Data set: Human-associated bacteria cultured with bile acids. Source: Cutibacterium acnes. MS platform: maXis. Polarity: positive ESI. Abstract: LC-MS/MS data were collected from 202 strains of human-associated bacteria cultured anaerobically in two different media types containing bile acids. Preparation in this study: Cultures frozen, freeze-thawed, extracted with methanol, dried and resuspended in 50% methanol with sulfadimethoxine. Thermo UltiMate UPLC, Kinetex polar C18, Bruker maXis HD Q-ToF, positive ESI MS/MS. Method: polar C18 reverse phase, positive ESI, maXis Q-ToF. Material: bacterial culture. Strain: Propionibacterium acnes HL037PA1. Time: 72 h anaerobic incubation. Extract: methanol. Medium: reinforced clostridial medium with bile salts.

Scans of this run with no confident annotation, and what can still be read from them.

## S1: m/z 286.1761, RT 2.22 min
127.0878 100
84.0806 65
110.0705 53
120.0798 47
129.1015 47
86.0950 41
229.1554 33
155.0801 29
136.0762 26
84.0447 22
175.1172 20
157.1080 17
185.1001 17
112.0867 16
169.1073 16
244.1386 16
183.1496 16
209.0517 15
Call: Ion formula C13H24N3O4+; adduct and structure open. A better scan would help confirm this.

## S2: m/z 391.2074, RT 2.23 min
230.1389 100 [C11H20NO4+ (loss of C6H11NO4)]
309.1794 78 [C16H25N2O4+ (loss of CH6O4)]
355.1859 57 [C17H27N2O6+ (loss of 2 H2O)]
307.1666 56 [C16H23N2O4+ (loss of CH8O4)]
189.0878 39 [C7H13N2O4+]
357.2040 30
110.0720 30
216.1232 29 [C10H18NO4+ (loss of C7H13NO4)]
120.0805 27 [C8H10N+]
86.0959 26 [C5H12N+]
212.1287 17 [C11H18NO3+ (loss of C6H13NO5)]
373.1959 17 [C17H29N2O7+ (loss of H2O)]
177.1030 16 [C10H13N2O+]
164.1059 15
231.1428 15
337.1732 13
198.1123 13 [C10H16NO3+ (loss of C7H15NO5)]
129.1025 13 [C6H13N2O+]
Call: Ion C17H31N2O8+, likely [M+H]+ of C17H30N2O8; structure open. Class: Carboxylic acids and derivatives. A better scan would help confirm this. (p = 0.86).
Candidates for C17H30N2O8 [M+H]+, with the chance of each: CC(C)CC(NCC(=O)C(O)C(O)C(O)CO)C(=O)N1CCCC1C(=O)O (in silico), p=0.14 | none of these, p=0.86

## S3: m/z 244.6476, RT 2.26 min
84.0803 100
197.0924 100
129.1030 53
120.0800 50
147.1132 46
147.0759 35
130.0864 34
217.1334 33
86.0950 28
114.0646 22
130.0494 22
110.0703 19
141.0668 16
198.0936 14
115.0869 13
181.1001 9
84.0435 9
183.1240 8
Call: No confident formula. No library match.

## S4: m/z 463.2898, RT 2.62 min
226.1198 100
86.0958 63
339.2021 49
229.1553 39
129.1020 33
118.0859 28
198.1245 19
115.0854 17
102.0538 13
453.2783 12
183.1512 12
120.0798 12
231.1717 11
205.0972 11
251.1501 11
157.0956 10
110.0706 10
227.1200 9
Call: Fragments with one fitting formula: 118.0859 C5H12NO2+, 110.0706 C5H8N3+, 86.0958 C5H12N+. Possible markers: 86.0958 (leucine or isoleucine immonium). No confident formula. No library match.

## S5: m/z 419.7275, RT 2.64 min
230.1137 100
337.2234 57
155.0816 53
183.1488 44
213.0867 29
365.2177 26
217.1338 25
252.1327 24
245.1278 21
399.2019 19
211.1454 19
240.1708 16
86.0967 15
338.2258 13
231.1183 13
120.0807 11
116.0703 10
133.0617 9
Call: Fragments with one fitting formula: 120.0807 C8H10N+, 116.0703 C5H10NO2+, 86.0967 C5H12N+. Possible markers: 86.0967 (leucine or isoleucine immonium). No confident formula. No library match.

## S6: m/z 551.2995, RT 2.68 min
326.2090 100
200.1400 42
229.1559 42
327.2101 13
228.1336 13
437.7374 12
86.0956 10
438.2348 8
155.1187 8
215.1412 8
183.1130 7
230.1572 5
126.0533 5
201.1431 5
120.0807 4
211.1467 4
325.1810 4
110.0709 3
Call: Fragments with one fitting formula: 155.1187 C8H15N2O+, 86.0956 C5H12N+. No confident formula. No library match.

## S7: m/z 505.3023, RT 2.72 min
229.1552 100 [C11H21N2O3+]
136.0755 40 [C8H10NO+]
86.0959 17 [C5H12N+]
249.1600 14 [C14H21N2O2+]
230.1590 13
183.1495 8 [C10H19N2O+]
137.0784 6
230.1126 4
229.0989 3
250.1619 3
120.0816 3
231.1621 2
127.0872 2
119.0481 2
197.1276 2
331.1147 2
226.1163 2
91.0522 2
Call: [M+H]+ of C26H40N4O6; a weak lead is CCC(C)C(NC(=O)C1CCCN1C(=O)C(NC(=O)C(N)Cc1ccc(O)cc1)C(C)CC)C(=O)O or something close to it. (p = 0.53).
Candidates for C26H40N4O6 [M+H]+, with the chance of each: CCC(C)C(NC(=O)C1CCCN1C(=O)C(NC(=O)C(N)Cc1ccc(O)cc1)C(C)CC)C(=O)O, p=0.38 | CCC(C)C(NC(=O)C1CCCN1C(=O)C(CC(C)C)NC(=O)C(N)Cc1ccc(O)cc1)C(=O)O (in silico), p=0.03 | CCC(C)C(NC(=O)C(N)Cc1ccc(O)cc1)C(=O)N1CCCC1C(=O)NC(CC(C)C)C(=O)O (in silico), p=0.03 | none of these, p=0.56

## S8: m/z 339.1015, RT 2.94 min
146.0277 100 [C5H8NO2S+ (loss of C10H11NO3)]
100.0205 28
120.0817 17 [C8H10N+]
86.9884 9
147.0270 5 [C9H7S+ (loss of C6H12N2O5)]
104.9994 5
167.0850 4
270.7003 4
197.9769 4
248.0845 4
148.0254 4
312.1201 4
320.1765 4
112.1144 3
85.0291 3
101.9499 3
205.0782 3
227.1048 3
Call: Tentative composition C15H19N2O5S+. A better scan would help confirm this. (p = 0.79)

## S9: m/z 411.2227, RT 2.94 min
169.1354 100
215.1400 87 [C10H19N2O3+ (loss of C9H12N2O3)]
197.1291 81 [C10H17N2O2+]
272.1624 55
367.2334 42 [C18H31N4O4+ (loss of CO2)]
129.0657 35 [C5H9N2O2+]
385.2498 34
213.0849 32
195.0766 30 [C9H11N2O3+]
84.0434 30
241.0842 27
120.0828 25
338.1359 20 [C15H20N3O6+ (loss of C4H11N)]
236.1415 19 [C14H20O3+•]
102.0540 19 [C4H8NO2+]
254.1485 19 [C12H20N3O3+ (loss of C7H11NO3)]
216.1405 17
223.0718 16 [C10H11N2O4+ (loss of C9H20N2O2)]
Call: Tentative composition C19H31N4O6+. A better scan would help confirm this. (p = 0.78)

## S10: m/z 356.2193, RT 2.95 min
84.0450 100 [C4H6NO+]
86.0955 98 [C5H12N+]
197.1293 74 [C10H17N2O2+ (loss of C7H13NO3)]
182.0942 38 [C10H14O3+•]
129.0641 31
198.1332 28
132.1013 26 [C6H14NO2+]
172.1115 24 [C12H14N+ (loss of C5H16N2O5)]
130.0649 22 [C9H8N+]
251.1168 18
227.0137 14
318.1250 13
169.1345 13 [C9H17N2O+ (loss of C8H13NO4)]
346.6638 13
265.1226 13
300.0919 13
306.1541 12
132.0099 12
Call: Tentative composition C17H30N3O5+. A better scan would help confirm this. (p = 0.87)

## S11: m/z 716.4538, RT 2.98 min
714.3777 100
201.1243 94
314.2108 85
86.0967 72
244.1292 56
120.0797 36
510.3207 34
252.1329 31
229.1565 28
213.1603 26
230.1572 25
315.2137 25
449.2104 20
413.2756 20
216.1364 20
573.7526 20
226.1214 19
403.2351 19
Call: Fragments with one fitting formula: 86.0967 C5H12N+. Possible markers: 86.0967 (leucine or isoleucine immonium). No confident formula. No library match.

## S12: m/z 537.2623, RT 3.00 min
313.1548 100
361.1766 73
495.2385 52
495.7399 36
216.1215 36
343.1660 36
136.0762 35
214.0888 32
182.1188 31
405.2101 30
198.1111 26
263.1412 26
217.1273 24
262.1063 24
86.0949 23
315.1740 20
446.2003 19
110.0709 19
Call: Neutral losses: C3H9NO2 to 446.2003. Fragments with one fitting formula: 136.0762 C8H10NO+, 110.0709 C5H8N3+. Possible markers: 136.0762 (tyrosine immonium), 110.0709 (histidine immonium). No confident formula. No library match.

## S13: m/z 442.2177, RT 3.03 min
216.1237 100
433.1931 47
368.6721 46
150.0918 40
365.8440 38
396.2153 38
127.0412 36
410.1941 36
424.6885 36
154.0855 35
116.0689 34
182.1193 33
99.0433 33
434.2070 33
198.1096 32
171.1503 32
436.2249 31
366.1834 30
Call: Fragments with one fitting formula: 150.0918 C9H12NO+. No confident formula. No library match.

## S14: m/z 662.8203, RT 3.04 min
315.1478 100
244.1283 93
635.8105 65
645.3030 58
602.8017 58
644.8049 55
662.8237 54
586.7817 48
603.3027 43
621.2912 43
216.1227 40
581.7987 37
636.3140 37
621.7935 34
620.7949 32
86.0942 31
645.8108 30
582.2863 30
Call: Neutral losses: HCN to 635.8105. No confident formula. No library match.

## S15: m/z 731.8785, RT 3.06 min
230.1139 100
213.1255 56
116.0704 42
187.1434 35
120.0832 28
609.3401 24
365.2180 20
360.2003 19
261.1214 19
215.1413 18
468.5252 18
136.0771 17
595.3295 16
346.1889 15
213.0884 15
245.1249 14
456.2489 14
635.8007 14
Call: Fragments with one fitting formula: 116.0704 C5H10NO2+. No confident formula. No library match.
